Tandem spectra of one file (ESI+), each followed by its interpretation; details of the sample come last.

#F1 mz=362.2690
79.0553; 6 [C6H7+]
81.0682; 5
83.0484; 17 [C5H7O+]
83.0554; 4
85.0635; 4
93.0681; 5
93.0739; 4
95.0858; 5 [C7H11+]
105.0685; 8
107.0855; 10 [C8H11+]
113.0846; 6
121.0642; 3
127.0559; 4
128.1068; 100 [C7H14NO+]
129.1116; 11
131.0858; 5 [C10H11+]
133.0310; 4
133.1008; 5 [C10H13+]
135.1205; 13
145.0993; 10
147.1210; 5
151.0761; 3
157.1025; 8
159.1161; 4 [C12H15+]
161.0978; 6
163.1139; 3
173.1372; 4
199.1506; 7
201.1207; 4
217.1577; 7 [C15H21O+]
217.1708; 5
267.1457; 5
288.8440; 4
300.9333; 4
333.1509; 4
333.1610; 5
Annotation: Likely formula C22H35NO3 ([M+H]+, ion C22H36NO3+). Retention 423 s.

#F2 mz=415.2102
219.0995; 100 [C11H16NaO3+]
220.1032; 12
237.1099; 18 [C11H18NaO4+]
238.1125; 5
238.1272; 4
260.1248; 3
260.1381; 3
293.0050; 4
303.1101; 4
327.0575; 4
Annotation: Likely Loliolide, CC1(C)CC(O)CC2(C)OC(=O)C=C12 (C11H16O3, [2M+Na]+). Another ion of the same compound would help confirm this. Retention 361 s.

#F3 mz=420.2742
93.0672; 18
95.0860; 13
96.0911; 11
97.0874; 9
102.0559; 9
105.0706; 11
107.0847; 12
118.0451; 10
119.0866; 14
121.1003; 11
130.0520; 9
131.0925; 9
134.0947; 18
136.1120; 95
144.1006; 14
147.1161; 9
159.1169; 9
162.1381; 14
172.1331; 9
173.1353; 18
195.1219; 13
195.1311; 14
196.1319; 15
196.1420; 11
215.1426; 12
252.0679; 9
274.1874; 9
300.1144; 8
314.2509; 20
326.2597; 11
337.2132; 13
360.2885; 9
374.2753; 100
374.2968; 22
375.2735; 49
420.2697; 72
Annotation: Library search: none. No formula scored well. Low-mass fragments fit 159.1169 C12H15+, 136.1120 C9H14N+, 119.0866 C9H11+, 105.0706 C8H9+, 102.0559 C4H8NO2+, 95.0860 C7H11+. Retention 427 s.

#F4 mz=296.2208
58.0650; 65 [C3H8N+]
59.0689; 3
60.0748; 6
69.0341; 6 [C4H5O+]
81.0685; 6
83.0889; 3
85.0287; 11 [C4H5O2+]
95.0151; 2
102.9701; 3
111.0846; 4
113.0631; 4
117.0709; 2
118.0705; 2
120.9790; 3
144.0050; 2
144.0892; 3
149.9819; 3
161.1064; 3
168.9395; 2
173.0826; 2
188.1290; 3 [C9H18NO3+]
200.9879; 2
206.0990; 2
212.9697; 2
219.2088; 2
224.9819; 4
226.9457; 2
226.9548; 3
242.1576; 2
268.9579; 3
271.8861; 4
278.1576; 2
278.2126; 2
279.2415; 3
285.2980; 6
296.2213; 100 [precursor]
Annotation: Likely formula C17H29NO3 ([M+H]+, ion C17H30NO3+). Retention 384 s.
Possible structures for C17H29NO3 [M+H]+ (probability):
- CC1=CCCC2(C)OC2C2OC(O)C(CN(C)C)C2CC1 (0.21)
- CC1CC2OC(=O)C(CN(C)C)C2CC2(C)C(O)CCC12 (0.06)
- not listed (0.73)

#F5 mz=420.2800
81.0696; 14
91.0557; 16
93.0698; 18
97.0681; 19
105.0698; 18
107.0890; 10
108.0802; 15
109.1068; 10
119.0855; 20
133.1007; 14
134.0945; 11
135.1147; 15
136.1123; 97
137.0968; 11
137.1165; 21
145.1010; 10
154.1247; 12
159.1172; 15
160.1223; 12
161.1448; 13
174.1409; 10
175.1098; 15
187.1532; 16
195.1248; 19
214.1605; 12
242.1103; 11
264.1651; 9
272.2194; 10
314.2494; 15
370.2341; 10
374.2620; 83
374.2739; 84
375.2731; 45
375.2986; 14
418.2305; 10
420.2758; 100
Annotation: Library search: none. No formula scored well. Losses from the precursor: CH2O2 to 374.2739. Low-mass fragments fit 159.1172 C12H15+, 145.1010 C11H13+, 137.0968 C9H13O+, 136.1123 C9H14N+, 133.1007 C10H13+, 119.0855 C9H11+, 108.0802 C7H10N+, 105.0698 C8H9+, 93.0698 C7H9+, 81.0696 C6H9+. Retention 426 s.

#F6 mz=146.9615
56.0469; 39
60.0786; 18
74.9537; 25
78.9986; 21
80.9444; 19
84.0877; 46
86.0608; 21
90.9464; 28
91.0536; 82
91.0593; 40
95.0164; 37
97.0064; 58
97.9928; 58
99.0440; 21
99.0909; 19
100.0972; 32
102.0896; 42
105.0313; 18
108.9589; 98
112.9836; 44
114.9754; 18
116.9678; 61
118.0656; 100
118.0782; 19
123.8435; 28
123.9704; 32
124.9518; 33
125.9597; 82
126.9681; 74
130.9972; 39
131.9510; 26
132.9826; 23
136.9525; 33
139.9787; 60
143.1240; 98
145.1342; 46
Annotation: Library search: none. No formula scored well. Retention 228 s.

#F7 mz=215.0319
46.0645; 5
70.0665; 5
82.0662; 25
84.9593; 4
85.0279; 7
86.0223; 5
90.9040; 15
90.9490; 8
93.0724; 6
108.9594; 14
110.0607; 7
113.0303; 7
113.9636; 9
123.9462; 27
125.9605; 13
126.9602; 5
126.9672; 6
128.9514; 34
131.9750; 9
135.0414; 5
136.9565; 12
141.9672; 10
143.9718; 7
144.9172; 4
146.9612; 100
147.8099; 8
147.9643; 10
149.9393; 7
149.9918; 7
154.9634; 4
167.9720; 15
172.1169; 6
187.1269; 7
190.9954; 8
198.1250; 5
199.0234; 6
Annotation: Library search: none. No formula scored well. Low-mass fragments fit 110.0607 C6H8NO+, 85.0279 C4H5O2+, 82.0662 C5H8N+. Retention 58 s.

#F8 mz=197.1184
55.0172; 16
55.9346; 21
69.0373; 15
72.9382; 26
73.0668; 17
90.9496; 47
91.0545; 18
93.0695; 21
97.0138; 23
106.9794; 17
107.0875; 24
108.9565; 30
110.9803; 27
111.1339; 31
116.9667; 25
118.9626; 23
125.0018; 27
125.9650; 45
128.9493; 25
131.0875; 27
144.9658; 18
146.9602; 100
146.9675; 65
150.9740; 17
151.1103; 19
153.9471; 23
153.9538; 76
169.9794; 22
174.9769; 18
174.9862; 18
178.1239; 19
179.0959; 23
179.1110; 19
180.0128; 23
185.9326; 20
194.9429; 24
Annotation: Best ion formula, uncertain: C11H17O3+. A better scan would help confirm this. Much of the strong signal is not assigned to this ion. Retention 201 s.

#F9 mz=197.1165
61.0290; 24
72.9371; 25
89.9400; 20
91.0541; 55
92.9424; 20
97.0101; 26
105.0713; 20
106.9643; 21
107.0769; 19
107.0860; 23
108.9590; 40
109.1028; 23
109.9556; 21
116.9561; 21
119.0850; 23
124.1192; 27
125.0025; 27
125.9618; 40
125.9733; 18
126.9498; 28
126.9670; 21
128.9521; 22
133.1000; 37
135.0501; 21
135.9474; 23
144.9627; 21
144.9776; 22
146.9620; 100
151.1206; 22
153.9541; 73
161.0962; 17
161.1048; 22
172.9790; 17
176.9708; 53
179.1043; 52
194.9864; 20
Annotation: Best ion formula, uncertain: C11H17O3+. Much of the strong signal is not assigned to this ion. Retention 149 s.

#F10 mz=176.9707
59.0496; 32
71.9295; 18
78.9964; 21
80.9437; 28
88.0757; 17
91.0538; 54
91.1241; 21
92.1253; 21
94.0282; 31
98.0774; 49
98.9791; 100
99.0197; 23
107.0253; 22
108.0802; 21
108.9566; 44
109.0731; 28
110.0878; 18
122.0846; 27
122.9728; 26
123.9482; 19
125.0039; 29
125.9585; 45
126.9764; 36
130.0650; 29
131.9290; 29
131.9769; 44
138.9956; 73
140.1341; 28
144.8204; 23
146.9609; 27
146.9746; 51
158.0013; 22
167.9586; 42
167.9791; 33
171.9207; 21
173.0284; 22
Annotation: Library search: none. No formula scored well. Losses from the precursor: CH2O to 146.9609. Retention 121 s.

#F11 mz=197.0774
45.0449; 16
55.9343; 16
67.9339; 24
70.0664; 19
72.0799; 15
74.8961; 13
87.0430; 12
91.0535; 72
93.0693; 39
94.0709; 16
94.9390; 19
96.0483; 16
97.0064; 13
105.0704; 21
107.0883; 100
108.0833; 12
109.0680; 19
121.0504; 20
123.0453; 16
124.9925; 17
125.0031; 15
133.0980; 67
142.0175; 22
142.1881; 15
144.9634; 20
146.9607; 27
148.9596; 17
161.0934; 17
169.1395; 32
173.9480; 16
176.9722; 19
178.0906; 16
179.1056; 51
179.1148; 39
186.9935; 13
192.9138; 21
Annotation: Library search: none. No formula scored well. Low-mass fragments fit 87.0430 C4H7O2+. Retention 412 s.

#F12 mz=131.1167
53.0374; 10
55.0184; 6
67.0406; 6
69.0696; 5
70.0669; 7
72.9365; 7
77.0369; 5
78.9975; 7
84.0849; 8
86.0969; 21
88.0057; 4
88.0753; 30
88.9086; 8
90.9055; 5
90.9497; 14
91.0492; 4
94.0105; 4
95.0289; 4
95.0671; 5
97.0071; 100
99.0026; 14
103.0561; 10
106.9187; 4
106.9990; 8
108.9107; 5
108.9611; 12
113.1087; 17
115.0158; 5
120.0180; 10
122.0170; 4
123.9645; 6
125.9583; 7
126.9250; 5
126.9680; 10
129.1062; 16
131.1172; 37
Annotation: Best ion formula, uncertain: C6H15N2O+. A better scan would help confirm this. Much of the strong signal is not assigned to this ion. Retention 366 s.

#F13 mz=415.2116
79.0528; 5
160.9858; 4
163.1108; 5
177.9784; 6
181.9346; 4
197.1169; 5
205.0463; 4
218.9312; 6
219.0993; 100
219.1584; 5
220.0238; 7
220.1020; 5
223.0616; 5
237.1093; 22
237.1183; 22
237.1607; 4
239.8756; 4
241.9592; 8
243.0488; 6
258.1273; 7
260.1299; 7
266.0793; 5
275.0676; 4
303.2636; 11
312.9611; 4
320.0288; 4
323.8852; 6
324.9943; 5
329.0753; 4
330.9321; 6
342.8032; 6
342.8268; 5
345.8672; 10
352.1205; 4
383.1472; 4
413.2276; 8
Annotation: Best ion formula, uncertain: C24H31O6+. Much of the strong signal is not assigned to this ion. Retention 382 s.

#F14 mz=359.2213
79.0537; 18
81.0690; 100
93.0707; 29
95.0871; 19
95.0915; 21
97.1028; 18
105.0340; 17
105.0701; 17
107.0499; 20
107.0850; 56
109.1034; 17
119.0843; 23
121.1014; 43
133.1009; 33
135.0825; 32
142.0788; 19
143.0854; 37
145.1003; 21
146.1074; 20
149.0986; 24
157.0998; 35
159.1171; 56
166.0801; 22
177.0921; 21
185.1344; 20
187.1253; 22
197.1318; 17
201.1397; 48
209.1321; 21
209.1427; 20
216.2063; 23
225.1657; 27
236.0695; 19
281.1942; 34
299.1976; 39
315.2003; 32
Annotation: The ion is C22H31O4+. Retention 386 s.

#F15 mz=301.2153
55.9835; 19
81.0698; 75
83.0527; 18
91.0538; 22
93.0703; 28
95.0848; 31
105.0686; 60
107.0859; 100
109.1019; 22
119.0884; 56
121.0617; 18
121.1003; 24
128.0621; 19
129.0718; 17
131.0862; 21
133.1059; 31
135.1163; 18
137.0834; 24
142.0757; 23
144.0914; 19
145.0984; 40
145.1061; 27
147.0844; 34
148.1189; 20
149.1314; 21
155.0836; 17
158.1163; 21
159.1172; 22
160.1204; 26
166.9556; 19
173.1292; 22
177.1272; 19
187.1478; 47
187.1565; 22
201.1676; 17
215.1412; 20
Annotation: The ion is C20H29O2+. Much of the strong signal is not assigned to this ion. Retention 434 s.

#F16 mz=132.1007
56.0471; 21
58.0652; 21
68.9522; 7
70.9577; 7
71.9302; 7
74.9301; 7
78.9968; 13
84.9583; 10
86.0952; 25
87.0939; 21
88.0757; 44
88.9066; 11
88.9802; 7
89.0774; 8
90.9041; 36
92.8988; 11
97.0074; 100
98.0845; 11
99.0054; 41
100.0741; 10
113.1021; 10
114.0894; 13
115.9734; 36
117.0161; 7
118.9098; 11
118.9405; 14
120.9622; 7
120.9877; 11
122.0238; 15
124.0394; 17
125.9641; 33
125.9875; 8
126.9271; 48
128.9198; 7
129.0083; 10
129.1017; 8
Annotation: Best ion formula, uncertain: C6H14NO2+. The call may need more than this one scan. Much of the strong signal is not assigned to this ion. Retention 175 s.

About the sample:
Organism or sample type: Dictyotales
Instrument: UHPLC-ESI-MS qTof
Preparation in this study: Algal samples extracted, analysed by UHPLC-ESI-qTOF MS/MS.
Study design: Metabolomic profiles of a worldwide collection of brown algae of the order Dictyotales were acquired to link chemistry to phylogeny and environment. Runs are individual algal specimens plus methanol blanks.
Dataset: Dictyotales metabolomes and phylogeny project
